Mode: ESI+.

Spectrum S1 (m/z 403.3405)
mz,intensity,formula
57.071,53,C4H9+
69.071,16,C5H9+
71.050,98,C4H7O+
71.086,45,C5H11+
81.070,26,C6H9+
83.050,77,C5H7O+
83.086,21,C6H11+
85.102,37,C6H13+
95.086,41,C7H11+
97.101,18,C7H13+
101.060,86,C5H9O2+
109.101,24,C8H13+
119.070,32,C5H11O3+
385.331,100,
C23H47O5+; most likely C23H46O5 as [M+H]+. No structure assigned. Estimated probability 0.99. Observed at 44.9 min.
Possible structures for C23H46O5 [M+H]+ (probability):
[3-hydroxy-2,2-bis(hydroxymethyl)propyl] octadecanoate, CCCCCCCCCCCCCCCCCC(=O)OCC(CO)(CO)CO 0.30
CC(CCC(C(=O)OCC(CO)(CO)CO)C(C)CC(C)(C)C)CC(C)(C)C 0.08
something else 0.62

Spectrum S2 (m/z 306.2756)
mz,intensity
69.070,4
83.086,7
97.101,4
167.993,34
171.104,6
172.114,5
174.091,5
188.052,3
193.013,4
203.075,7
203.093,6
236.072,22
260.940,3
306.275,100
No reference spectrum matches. No confident formula. Low-mass fragments fit 83.086 C6H11+, 69.070 C5H9+. Observed at 44.8 min.

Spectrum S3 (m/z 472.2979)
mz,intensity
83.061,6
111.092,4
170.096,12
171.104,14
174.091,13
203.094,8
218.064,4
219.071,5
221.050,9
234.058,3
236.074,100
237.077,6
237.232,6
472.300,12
Ion formula probably C27H42N3O2S+. Observed at 45.0 min.

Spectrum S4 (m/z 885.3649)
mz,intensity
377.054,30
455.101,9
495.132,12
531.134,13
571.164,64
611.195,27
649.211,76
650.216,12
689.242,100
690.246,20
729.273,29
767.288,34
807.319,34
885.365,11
Ion formula probably C53H59O8P2+. A better scan would help confirm this. Observed at 43.7 min.

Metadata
Source given for the study: environmental samples
Material: fracking fluid
Method: carbonyl derivatization
Project: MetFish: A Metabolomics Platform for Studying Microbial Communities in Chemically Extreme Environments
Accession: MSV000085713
